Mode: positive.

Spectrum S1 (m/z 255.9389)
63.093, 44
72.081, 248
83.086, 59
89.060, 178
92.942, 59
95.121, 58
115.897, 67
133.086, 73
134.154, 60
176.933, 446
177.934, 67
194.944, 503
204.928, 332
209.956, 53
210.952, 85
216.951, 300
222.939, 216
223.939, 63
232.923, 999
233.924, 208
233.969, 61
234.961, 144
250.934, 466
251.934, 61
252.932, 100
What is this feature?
Reads as inorganic or metal-containing ion. RT 0.2 min.

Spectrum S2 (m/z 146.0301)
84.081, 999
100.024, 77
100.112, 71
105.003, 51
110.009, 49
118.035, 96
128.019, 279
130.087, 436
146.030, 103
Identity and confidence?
Reads as magnesium adduct ion (MgC3H8NO4+). RT 0.2 min.

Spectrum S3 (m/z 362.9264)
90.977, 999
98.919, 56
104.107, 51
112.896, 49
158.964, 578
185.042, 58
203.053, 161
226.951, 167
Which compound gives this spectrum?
Reads as salt cluster ion (C5H5O10Na6+). RT 0.2 min.

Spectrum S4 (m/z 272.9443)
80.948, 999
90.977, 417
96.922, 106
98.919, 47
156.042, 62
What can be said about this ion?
Reads as inorganic or metal-containing ion. RT 0.2 min.

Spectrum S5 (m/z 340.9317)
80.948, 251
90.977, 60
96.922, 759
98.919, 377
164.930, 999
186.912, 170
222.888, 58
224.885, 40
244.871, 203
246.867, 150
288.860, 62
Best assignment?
Reads as inorganic or metal-containing ion. RT 0.2 min.

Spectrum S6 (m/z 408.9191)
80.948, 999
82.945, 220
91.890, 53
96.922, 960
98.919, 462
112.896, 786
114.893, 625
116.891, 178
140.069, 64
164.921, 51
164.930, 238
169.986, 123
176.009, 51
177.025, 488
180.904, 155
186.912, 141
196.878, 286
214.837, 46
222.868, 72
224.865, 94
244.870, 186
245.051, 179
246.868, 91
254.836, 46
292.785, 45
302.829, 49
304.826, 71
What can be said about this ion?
Reads as inorganic or metal-containing ion. RT 0.2 min.

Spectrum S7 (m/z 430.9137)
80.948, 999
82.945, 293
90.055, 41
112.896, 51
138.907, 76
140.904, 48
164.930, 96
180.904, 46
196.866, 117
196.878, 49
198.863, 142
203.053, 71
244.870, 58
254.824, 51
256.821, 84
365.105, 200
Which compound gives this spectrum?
Reads as inorganic or metal-containing ion. RT 0.2 min.

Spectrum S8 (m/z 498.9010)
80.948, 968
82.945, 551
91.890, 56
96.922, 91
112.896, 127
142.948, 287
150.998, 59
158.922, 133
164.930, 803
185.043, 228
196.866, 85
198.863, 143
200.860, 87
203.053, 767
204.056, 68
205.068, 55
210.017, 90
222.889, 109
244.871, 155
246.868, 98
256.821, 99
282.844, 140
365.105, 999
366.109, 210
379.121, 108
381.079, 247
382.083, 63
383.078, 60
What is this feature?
Reads as inorganic or metal-containing ion. RT 0.2 min.

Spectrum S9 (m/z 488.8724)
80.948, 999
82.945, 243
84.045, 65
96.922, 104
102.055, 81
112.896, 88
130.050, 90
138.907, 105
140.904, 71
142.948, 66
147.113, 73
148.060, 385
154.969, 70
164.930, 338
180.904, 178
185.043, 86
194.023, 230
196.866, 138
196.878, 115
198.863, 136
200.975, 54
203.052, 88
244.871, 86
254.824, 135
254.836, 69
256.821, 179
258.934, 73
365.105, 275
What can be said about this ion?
Reads as inorganic or metal-containing ion. This scan alone may not settle the call. RT 0.3 min.

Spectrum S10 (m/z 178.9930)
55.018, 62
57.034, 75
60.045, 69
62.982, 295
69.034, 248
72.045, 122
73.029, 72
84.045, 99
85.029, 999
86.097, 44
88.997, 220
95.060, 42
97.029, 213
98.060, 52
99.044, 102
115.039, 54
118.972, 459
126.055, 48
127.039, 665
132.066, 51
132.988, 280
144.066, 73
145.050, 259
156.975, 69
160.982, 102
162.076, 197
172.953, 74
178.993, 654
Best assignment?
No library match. Formula: undetermined. Precursor loses H2O to 160.982, CH2O2 to 132.988, C2H4O2 to 118.972. RT 0.3 min.

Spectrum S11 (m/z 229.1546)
58.066, 15 (C3H8N+)
60.081, 40 (C3H10N+ protonated trimethylamine)
69.034, 13 (C4H5O+)
70.065, 93 (C4H8N+ pyrrolinium (proline/pyrrolidine immonium))
81.034, 17 (C5H5O+)
84.045, 10 (C4H6NO+)
86.060, 90 (C4H8NO+)
97.028, 26 (C5H5O2+)
98.060, 85 (C5H8NO+)
109.029, 16 (C6H5O2+)
110.060, 8 (C6H8NO+)
114.055, 12 (C5H8NO2+)
114.066, 11
118.086, 18 (C5H12NO2+)
120.066, 11 (C4H10NO3+)
124.076, 19 (C7H10NO+)
126.055, 8 (C6H8NO2+)
140.071, 8 (C7H10NO2+)
142.087, 147 (C7H12NO2+)
143.090, 11
166.087, 14 (C9H12NO2+)
170.081, 15 (C8H12NO3+)
182.082, 40
184.108, 19
194.082, 125
195.085, 8
212.092, 46
229.155, 999 (C11H21N2O3+ (precursor))
What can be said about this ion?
Likely Tmap, CC(C(=O)N1CCCC1C(=O)[O-])[N+](C)(C)C (C11H21N2O3, [M]+). RT 0.3 min.
Chance of each structure for C11H20N2O3 [M]+: Tmap, CC(C(=O)N1CCCC1C(=O)[O-])[N+](C)(C)C: 0.77; none of these: 0.23

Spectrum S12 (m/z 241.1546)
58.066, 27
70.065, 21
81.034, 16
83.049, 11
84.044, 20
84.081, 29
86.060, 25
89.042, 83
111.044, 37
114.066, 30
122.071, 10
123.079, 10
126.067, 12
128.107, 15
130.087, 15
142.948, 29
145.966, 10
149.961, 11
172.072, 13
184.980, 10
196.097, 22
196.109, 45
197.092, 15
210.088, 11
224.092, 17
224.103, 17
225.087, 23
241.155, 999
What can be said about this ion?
Best ion formula, uncertain: C12H21N2O3+. This scan alone may not settle the call. RT 0.3 min.

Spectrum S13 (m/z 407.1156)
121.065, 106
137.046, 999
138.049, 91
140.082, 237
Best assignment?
Best ion formula, uncertain: C14H24NaO12+. This ion alone may not settle the call. Much of the strong signal is not assigned to this ion. RT 0.4 min.

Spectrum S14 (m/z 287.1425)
61.011, 100 (C2H5S+)
89.042, 999 (C4H9S+)
211.108, 83 (C10H15N2O3+)
269.113, 71
287.142, 328 (C13H23N2O3S+ (precursor))
Which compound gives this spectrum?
Best ion formula, uncertain: C13H23N2O3S+. RT 0.4 min.

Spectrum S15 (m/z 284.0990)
59.050, 208 (C3H7O+)
70.065, 99 (C4H8N+)
85.029, 79 (C4H5O2+)
87.044, 330 (C4H7O2+)
105.055, 222 (C4H9O3+)
112.076, 40 (C6H10NO+)
145.050, 40 (C6H9O4+)
152.057, 999 (C5H6N5O+)
153.041, 140 (C5H5N4O2+)
153.060, 67
Annotation?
Tentatively Guanosine, Nc1nc2c(ncn2C2OC(CO)C(O)C2O)c(=O)[nH]1 or a related isomer (C10H13N5O5, [M+H]+). RT 0.4 min.
Chance of each structure for C10H13N5O5 [M+H]+: Guanosine, Nc1nc2c(ncn2C2OC(CO)C(O)C2O)c(=O)[nH]1: 0.15; O=c1[nH]c(NC2OCC(O)C(O)C2O)nc2nc[nH]c12: 0.04; Crotonoside, Nc1nc(O)nc2c1ncn2C1OC(CO)C(O)C1O: 0.03; none of these: 0.78

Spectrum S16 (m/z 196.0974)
70.065, 131 (C4H8N+)
81.034, 506 (C5H5O+)
85.029, 211 (C4H5O2+)
87.044, 184 (C4H7O2+)
89.060, 162 (C4H9O2+)
95.061, 138
96.044, 111 (C5H6NO+)
110.060, 284 (C6H8NO+)
121.065, 506 (C8H9O+)
122.068, 111
125.071, 365
126.022, 195
127.039, 144 (C6H7O3+)
127.087, 130
136.076, 276 (C8H10NO+)
152.057, 264
152.071, 358 (C8H10NO2+)
152.082, 161
154.942, 236
172.952, 449
172.978, 115
178.086, 354 (C10H12NO2+)
178.098, 169
180.066, 211 (C9H10NO3+)
180.102, 136
180.114, 137
190.963, 109
196.097, 999 (C10H14NO3+ (precursor))
What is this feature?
C10H14NO3+; most likely C10H13NO3 as [M+H]+. No structure assigned. RT 0.4 min.

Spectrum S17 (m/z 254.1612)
167.118, 63 (C9H15N2O+)
194.129, 134 (C10H16N3O+)
195.113, 859 (C10H15N2O2+)
196.117, 99
237.134, 54 (C11H17N4O2+)
254.161, 999 (C11H20N5O2+ (precursor))
Annotation?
Tentatively Verpacamide A, NC(N)=NCCCC1NC(=O)C2CCCN2C1=O or a related isomer (C11H19N5O2, [M+H]+). RT 0.4 min.
Chance of each structure for C11H19N5O2 [M+H]+: Verpacamide A, NC(N)=NCCCC1NC(=O)C2CCCN2C1=O: 0.60; none of these: 0.40

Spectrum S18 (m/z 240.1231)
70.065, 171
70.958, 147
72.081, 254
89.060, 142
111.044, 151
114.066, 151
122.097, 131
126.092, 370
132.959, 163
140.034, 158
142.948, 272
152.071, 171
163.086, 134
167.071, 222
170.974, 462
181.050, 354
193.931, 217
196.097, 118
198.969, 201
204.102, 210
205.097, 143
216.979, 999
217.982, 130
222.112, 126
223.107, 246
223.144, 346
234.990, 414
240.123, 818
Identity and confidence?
Ion formula C12H18NO4+; adduct and structure open. This scan alone may not settle the call. RT 0.5 min.

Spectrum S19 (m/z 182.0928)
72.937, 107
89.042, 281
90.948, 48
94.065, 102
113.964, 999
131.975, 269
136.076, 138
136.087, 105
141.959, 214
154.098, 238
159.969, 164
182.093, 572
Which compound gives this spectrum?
Best ion formula, uncertain: C8H12N3O2+. This spectrum alone may not be enough to confirm it. Much of the strong signal is not assigned to this ion. RT 0.5 min.

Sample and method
Source: Mus musculus
Acquired on: Q Exactive
Sample metadata: blank or medium control
Material: feces
Data set: Mono-Colonized GF Reporter Mice
